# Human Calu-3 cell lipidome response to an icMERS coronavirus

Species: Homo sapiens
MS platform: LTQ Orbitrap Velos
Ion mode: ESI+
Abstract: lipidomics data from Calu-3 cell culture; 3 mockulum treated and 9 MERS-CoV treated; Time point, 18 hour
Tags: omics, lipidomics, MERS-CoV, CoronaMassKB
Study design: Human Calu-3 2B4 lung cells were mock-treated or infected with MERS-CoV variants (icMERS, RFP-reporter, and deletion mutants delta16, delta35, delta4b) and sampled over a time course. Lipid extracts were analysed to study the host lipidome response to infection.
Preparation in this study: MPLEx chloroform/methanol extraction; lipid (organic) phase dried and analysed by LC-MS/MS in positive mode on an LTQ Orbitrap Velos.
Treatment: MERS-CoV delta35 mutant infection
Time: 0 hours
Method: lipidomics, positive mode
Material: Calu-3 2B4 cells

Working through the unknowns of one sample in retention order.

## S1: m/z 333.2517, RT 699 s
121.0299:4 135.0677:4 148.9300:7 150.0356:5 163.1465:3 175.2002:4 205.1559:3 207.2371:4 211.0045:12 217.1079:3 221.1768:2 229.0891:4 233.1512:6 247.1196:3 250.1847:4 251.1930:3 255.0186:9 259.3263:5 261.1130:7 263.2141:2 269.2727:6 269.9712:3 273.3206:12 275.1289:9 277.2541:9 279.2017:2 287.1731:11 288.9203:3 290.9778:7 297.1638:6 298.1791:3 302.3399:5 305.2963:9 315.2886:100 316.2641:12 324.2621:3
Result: Ion formula probably C20H33N2O2+. This scan alone may not settle the call. Much of the strong signal is not assigned to this ion.

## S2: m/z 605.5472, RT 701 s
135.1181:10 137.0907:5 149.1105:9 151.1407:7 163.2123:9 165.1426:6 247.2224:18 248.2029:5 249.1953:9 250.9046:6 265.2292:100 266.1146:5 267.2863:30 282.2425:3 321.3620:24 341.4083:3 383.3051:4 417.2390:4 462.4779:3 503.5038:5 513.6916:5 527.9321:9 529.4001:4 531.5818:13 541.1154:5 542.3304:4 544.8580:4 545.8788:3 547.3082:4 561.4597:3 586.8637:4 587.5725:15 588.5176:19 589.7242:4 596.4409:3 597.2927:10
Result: Ion formula C39H73O4+; adduct and structure open. This scan alone may not settle the call.

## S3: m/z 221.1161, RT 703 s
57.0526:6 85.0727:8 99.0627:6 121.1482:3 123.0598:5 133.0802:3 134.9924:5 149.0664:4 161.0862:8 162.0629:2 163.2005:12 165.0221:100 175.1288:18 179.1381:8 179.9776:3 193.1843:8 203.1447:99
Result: Ion formula C13H17O3+; adduct and structure open. This scan alone may not settle the call. Much of the strong signal is not assigned to this ion.

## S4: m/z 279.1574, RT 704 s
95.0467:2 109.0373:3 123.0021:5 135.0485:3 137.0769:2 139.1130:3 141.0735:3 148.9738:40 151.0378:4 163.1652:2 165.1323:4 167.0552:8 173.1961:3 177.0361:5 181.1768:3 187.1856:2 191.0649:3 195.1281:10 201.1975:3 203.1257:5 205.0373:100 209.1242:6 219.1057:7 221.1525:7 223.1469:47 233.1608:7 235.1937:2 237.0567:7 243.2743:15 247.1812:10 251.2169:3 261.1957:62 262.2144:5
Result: Ion formula C16H23O4+; adduct and structure open. This scan alone may not settle the call. Much of the strong signal is not assigned to this ion.

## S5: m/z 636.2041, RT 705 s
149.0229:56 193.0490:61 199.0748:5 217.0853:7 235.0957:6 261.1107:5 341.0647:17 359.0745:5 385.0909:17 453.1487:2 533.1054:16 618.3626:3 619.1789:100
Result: C33H34NO12+; most likely C33H30O12 as [M+NH4]+. No structure assigned.
Assigned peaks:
m/z 149.0229 C8H5O3+
m/z 193.0490 C10H9O4+
m/z 199.0748 C13H11O2+
m/z 217.0853 C13H13O3+
m/z 235.0957 C13H15O4+
m/z 261.1107 C15H17O4+
m/z 341.0647 C18H13O7+
m/z 359.0745 C18H15O8+
m/z 385.0909 C20H17O8+
m/z 533.1054 C28H21O11+ (loss of C5H13NO)
m/z 619.1789 C33H31O12+ (loss of NH3)

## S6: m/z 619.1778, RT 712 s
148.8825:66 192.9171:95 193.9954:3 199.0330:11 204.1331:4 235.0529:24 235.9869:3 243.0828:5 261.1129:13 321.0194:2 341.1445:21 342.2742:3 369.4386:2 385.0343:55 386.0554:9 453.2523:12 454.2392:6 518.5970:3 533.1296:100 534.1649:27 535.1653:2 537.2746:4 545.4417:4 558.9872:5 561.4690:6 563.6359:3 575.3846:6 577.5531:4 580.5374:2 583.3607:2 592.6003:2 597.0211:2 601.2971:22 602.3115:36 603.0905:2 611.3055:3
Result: Ion formula probably C33H31O12+. This ion alone may not settle the call. Much of the strong signal is not assigned to this ion.

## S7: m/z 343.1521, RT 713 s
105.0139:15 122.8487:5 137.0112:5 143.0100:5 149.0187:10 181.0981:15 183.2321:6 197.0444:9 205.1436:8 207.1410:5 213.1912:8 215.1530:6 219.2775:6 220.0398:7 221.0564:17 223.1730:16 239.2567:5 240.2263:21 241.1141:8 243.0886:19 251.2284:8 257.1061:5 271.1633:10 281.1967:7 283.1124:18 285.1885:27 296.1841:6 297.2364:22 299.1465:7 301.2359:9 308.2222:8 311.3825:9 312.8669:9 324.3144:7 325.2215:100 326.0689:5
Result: Ion formula probably C20H23O5+. This scan alone may not settle the call. Much of the strong signal is not assigned to this ion.

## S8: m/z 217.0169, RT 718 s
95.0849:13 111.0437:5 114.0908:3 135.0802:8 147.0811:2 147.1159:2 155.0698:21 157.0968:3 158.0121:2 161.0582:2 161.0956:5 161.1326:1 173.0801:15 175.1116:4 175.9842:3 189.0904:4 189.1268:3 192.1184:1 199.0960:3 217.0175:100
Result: Low-mass fragments fit 111.0437 C6H7O2+.

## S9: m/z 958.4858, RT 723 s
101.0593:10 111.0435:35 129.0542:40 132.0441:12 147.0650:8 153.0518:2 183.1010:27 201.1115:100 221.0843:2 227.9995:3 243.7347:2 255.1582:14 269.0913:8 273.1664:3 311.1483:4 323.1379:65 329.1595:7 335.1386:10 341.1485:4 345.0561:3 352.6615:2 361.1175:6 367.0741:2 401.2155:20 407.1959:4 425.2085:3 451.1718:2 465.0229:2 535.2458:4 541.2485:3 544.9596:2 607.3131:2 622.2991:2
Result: Low-mass fragments fit 129.0542 C6H9O3+, 101.0593 C5H9O2+.

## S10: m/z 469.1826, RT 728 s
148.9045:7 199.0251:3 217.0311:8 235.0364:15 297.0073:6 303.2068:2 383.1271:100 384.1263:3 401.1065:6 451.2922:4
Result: Ion formula probably C26H29O8+. This ion alone may not settle the call.
Assigned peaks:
m/z 383.1271 C25H19O4+ (loss of CH10O4)

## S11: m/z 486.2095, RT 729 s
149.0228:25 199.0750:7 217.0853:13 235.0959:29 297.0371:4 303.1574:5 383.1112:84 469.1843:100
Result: C26H32NO8+; most likely C26H28O8 as [M+NH4]+. No structure assigned.
Assigned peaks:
m/z 149.0228 C8H5O3+
m/z 199.0750 C13H11O2+
m/z 217.0853 C13H13O3+
m/z 235.0959 C13H15O4+
m/z 303.1574 C18H23O4+ (loss of C8H9NO4)
m/z 383.1112 C21H19O7+ (loss of C5H13NO)
m/z 469.1843 C26H29O8+ (loss of NH3)
Ranked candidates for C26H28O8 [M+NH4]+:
CC1(C)COC(=O)c2ccc(cc2)C(=O)OCC(C)(C)COC(=O)c2ccc(cc2)C(=O)OC1 23%
CC1(C)COC(=O)c2cccc(c2)C(=O)OCC(C)(C)COC(=O)c2cccc(c2)C(=O)OC1 20%
CC1(C)COC(=O)c2ccccc2C(=O)OCC(C)(C)COC(=O)c2ccccc2C(=O)OC1 17%
O=C1OCCCCCOC(=O)c2ccc(cc2)C(=O)OCCCCCOC(=O)c2ccc1cc2 4%
not listed 36%

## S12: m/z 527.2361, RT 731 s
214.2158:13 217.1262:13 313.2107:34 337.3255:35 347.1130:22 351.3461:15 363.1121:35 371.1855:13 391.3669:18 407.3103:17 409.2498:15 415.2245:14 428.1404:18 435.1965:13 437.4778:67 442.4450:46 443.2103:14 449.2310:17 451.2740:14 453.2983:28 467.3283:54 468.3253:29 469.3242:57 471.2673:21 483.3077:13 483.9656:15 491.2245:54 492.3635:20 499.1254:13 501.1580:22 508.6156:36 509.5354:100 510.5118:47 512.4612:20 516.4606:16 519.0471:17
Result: Ion formula probably C28H35N2O8+. This ion alone may not settle the call. Much of the strong signal is not assigned to this ion.

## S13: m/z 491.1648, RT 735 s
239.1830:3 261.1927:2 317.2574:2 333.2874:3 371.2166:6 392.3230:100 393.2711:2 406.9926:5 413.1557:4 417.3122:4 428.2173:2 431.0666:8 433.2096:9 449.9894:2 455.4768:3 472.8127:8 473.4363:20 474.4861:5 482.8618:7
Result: Ion formula probably C26H28NaO8+. This ion alone may not settle the call.

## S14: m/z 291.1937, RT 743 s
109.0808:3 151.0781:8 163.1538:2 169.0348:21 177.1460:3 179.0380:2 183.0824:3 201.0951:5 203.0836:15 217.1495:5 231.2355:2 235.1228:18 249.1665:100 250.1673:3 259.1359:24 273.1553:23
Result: Ion formula C18H27O3+; adduct and structure open. This scan alone may not settle the call. Much of the strong signal is not assigned to this ion.

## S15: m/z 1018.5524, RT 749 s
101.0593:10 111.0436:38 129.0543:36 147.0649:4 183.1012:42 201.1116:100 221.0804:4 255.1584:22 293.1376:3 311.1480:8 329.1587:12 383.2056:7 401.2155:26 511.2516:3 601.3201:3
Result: C50H84NO20+; most likely C50H80O20 as [M+NH4]+. No structure assigned.
Assigned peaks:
m/z 101.0593 C5H9O2+
m/z 111.0436 C6H7O2+
m/z 129.0543 C6H9O3+
m/z 147.0649 C6H11O4+
m/z 183.1012 C10H15O3+
m/z 201.1116 C10H17O4+
m/z 221.0804 C12H13O4+
m/z 255.1584 C14H23O4+
m/z 311.1480 C16H23O6+
m/z 329.1587 C16H25O7+
m/z 383.2056 C20H31O7+
m/z 401.2155 C20H33O8+
Ranked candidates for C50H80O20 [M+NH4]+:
O=C1CCCCC(=O)OCCCCOC(=O)CCCCC(=O)OCCCCOC(=O)CCCCC(=O)OCCCCOC(=O)CCCCC(=O)OCCCCOC(=O)CCCCC(=O)OCCCCO1 17%
not listed 83%
